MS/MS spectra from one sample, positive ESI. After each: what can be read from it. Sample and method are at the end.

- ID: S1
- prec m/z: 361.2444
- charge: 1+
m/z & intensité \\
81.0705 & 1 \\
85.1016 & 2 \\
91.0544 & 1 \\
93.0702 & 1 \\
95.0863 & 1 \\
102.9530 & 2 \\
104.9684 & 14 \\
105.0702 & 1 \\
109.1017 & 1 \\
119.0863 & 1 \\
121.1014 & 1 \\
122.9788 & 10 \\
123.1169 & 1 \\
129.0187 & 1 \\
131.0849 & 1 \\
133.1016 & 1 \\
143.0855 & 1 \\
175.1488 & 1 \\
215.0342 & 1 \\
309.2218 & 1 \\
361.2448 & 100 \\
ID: Low-mass fragments fit 143.0855 C11H11+, 129.0187 C5H5O4+, 121.1014 C9H13+, 119.0863 C9H11+, 109.1017 C8H13+, 105.0702 C8H9+, 93.0702 C7H9+, 91.0544 C7H7+, 85.1016 C6H13+, 81.0705 C6H9+. RT 11.3 min.

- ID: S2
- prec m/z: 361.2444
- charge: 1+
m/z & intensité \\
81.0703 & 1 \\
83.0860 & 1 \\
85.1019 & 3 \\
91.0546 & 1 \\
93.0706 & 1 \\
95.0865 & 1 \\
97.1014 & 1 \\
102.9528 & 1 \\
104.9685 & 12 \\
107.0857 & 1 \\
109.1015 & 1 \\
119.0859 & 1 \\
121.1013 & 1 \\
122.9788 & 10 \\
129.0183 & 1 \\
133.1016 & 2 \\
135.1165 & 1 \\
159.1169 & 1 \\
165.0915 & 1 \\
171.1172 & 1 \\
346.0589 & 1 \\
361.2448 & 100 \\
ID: Low-mass fragments fit 129.0183 C5H5O4+, 121.1013 C9H13+, 119.0859 C9H11+, 109.1015 C8H13+, 107.0857 C8H11+, 93.0706 C7H9+, 91.0546 C7H7+, 83.0860 C6H11+, 81.0703 C6H9+. RT 11.2 min.

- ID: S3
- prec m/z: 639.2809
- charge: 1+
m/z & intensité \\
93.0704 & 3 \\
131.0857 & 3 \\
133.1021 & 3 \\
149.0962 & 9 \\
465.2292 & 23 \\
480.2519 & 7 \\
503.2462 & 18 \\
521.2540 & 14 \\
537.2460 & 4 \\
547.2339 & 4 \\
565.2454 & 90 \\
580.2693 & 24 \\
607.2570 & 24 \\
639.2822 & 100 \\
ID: Best ion formula, uncertain: C36H39N4O7+. Confidence 0.61. RT 11.3 min.
Peaks: 149.0962: C10H13O+; 503.2462: C32H31N4O2+; 565.2454: C33H33N4O5+ (C3H6O2 lost); 607.2570: C35H35N4O6+ (CH4O lost); 639.2822: C36H39N4O7+ precursor

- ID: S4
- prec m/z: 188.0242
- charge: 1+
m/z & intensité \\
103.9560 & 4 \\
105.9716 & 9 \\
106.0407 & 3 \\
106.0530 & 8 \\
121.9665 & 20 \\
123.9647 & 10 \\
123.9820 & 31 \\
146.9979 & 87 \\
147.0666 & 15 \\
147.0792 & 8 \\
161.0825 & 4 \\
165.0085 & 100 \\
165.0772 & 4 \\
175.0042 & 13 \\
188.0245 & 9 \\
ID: Likely iron adduct ion: FeC5H12N2O2+. This scan alone may not settle the call. Confidence 0.79. RT 11.2 min.

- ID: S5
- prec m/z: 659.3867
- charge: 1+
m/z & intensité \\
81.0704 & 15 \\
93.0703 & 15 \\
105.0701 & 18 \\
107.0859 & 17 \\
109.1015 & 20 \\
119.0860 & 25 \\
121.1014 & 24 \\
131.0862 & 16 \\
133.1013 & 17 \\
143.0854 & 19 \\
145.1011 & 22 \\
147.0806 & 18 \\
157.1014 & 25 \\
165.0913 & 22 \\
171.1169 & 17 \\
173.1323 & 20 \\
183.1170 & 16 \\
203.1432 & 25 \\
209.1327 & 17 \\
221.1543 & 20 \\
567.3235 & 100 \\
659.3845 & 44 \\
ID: Low-mass fragments fit 171.1169 C13H15+, 157.1014 C12H13+, 147.0806 C10H11O+, 131.0862 C10H11+, 121.1014 C9H13+, 119.0860 C9H11+, 109.1015 C8H13+, 107.0859 C8H11+, 105.0701 C8H9+, 93.0703 C7H9+, 81.0704 C6H9+. RT 11.1 min.

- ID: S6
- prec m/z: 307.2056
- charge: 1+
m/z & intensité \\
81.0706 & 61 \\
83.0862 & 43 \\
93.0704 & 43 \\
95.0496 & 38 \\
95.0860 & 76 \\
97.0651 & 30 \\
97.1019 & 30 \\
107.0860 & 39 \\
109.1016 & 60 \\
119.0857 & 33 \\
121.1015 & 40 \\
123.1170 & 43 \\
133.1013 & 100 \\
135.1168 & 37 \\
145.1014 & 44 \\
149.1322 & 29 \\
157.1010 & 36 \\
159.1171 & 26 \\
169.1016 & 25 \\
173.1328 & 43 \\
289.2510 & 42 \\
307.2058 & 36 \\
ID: Composition C22H27O+; not identified further. This scan alone may not settle the call. Confidence 0.97. RT 11.1 min.
Peaks: 81.0706: C6H9+; 83.0862: C6H11+; 93.0704: C7H9+; 95.0496: C6H7O+; 95.0860: C7H11+; 97.0651: C6H9O+; 97.1019: C7H13+; 107.0860: C8H11+; 109.1016: C8H13+; 119.0857: C9H11+; 121.1015: C9H13+; 123.1170: C9H15+; 135.1168: C10H15+; 145.1014: C11H13+; 149.1322: C11H17+; 157.1010: C12H13+; 159.1171: C12H15+; 169.1016: C13H13+; 173.1328: C13H17+; 307.2058: C22H27O+ precursor

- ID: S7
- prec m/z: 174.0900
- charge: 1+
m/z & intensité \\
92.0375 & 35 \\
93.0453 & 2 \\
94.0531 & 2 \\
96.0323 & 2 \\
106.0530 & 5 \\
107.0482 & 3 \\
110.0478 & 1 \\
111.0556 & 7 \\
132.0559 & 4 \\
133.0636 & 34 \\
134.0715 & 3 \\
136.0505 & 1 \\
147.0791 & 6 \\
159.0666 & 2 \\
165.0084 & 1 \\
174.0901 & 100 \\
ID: Mass differences fit HCN to 147.0791. Low-mass fragments fit 159.0666 C8H7N4+, 134.0715 C7H8N3+, 132.0559 C7H6N3+. RT 11.3 min.

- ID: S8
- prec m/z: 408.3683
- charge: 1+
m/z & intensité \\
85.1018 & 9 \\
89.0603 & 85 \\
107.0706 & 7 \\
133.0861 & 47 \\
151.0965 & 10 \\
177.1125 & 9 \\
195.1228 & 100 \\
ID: [M+NH4]+ of C22H46O5; a weak lead is 2-[2-[2-(2-tetradecoxyethoxy)ethoxy]ethoxy]ethanol, CCCCCCCCCCCCCCOCCOCCOCCOCCO or something close to it. Confidence 0.64. RT 11.2 min.
Peaks: 85.1018: C6H13+; 107.0706: C4H11O3+; 151.0965: C6H15O4+; 195.1228: C8H19O5+
Ranked candidates for C22H46O5 [M+NH4]+: 2-[2-[2-(2-tetradecoxyethoxy)ethoxy]ethoxy]ethanol, CCCCCCCCCCCCCCOCCOCCOCCOCCO 0.64; other 0.36

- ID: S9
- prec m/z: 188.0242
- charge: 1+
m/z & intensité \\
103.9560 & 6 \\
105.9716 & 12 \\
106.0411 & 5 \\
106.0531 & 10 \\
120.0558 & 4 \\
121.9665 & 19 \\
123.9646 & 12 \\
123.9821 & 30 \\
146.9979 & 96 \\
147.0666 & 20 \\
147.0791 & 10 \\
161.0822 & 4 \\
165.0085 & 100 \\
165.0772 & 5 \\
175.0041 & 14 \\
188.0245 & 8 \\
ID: Likely iron adduct ion: FeC5H12N2O2+. This scan alone may not settle the call. Confidence 0.79. RT 11.1 min.

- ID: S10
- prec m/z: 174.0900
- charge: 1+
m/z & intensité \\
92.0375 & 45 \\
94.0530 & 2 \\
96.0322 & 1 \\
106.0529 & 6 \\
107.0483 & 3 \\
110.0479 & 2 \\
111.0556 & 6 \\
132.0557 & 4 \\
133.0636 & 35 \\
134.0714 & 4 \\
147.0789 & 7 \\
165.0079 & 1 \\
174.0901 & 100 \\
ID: Mass differences fit HCN to 147.0789. Low-mass fragments fit 134.0714 C7H8N3+, 132.0557 C7H6N3+. RT 11.4 min.

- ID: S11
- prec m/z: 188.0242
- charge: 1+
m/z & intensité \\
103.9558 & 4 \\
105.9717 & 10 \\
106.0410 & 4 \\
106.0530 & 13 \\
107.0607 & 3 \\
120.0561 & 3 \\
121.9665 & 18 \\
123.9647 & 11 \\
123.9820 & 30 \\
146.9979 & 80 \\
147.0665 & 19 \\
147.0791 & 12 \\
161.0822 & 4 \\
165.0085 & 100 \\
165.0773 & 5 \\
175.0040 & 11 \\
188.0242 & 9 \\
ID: Likely iron adduct ion: FeC5H12N2O2+. This scan alone may not settle the call. Confidence 0.79. RT 11.3 min.

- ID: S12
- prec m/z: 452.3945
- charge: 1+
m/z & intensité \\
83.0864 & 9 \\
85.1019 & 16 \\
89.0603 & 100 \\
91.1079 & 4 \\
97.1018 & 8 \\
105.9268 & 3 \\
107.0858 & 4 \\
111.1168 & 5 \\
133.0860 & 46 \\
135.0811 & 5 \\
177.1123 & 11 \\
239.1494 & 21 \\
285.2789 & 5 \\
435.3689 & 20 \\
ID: [M+NH4]+ of C24H50O6; a weak lead is CCCCCCCCCCCCCCOCCOCCOCCOCCOCCO or something close to it. Class: Organooxygen compounds. Confidence 0.54. RT 11.3 min.
Peaks: 83.0864: C6H11+; 85.1019: C6H13+; 97.1018: C7H13+; 111.1168: C8H15+; 135.0811: C9H11O+; 239.1494: C10H23O6+; 435.3689: C24H51O6+ (NH3 lost)
Ranked candidates for C24H50O6 [M+NH4]+: CCCCCCCCCCCCCCOCCOCCOCCOCCOCCO 0.54; other 0.46

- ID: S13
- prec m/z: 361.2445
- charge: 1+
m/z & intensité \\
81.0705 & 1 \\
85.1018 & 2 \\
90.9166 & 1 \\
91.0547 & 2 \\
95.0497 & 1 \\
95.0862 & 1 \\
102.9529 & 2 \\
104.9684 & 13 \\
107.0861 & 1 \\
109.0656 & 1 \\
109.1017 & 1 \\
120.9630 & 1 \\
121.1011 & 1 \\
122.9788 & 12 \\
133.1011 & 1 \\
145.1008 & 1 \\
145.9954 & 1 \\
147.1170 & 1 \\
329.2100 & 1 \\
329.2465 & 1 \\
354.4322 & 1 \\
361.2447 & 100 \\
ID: Low-mass fragments fit 147.1170 C11H15+, 121.1011 C9H13+, 109.1017 C8H13+, 107.0861 C8H11+, 95.0862 C7H11+, 95.0497 C6H7O+, 91.0547 C7H7+, 85.1018 C6H13+, 81.0705 C6H9+. RT 11.1 min.

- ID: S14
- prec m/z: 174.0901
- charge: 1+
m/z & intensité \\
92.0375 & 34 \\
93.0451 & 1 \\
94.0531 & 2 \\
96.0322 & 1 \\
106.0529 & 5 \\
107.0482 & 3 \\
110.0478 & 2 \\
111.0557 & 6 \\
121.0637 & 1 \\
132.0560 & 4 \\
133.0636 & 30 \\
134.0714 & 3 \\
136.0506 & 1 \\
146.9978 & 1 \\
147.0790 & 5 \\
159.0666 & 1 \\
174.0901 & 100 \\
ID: Mass differences fit HCN to 147.0790. Low-mass fragments fit 134.0714 C7H8N3+, 132.0560 C7H6N3+. RT 11.2 min.

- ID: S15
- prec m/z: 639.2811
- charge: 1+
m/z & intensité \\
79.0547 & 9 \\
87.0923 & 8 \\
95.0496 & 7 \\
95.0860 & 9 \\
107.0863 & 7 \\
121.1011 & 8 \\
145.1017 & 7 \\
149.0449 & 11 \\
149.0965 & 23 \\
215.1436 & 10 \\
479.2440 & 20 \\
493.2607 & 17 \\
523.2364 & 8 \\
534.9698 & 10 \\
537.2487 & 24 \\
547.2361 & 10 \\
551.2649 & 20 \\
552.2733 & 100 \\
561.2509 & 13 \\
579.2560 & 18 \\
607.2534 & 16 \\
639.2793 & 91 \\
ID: Low-mass fragments fit 149.0965 C10H13O+, 149.0449 C5H9O5+, 145.1017 C11H13+, 121.1011 C9H13+, 95.0860 C7H11+, 95.0496 C6H7O+, 87.0923 C4H11N2+, 79.0547 C6H7+. RT 11.2 min.

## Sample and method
Source given for the study: environmental samples
Instrument: Q Exactive
Study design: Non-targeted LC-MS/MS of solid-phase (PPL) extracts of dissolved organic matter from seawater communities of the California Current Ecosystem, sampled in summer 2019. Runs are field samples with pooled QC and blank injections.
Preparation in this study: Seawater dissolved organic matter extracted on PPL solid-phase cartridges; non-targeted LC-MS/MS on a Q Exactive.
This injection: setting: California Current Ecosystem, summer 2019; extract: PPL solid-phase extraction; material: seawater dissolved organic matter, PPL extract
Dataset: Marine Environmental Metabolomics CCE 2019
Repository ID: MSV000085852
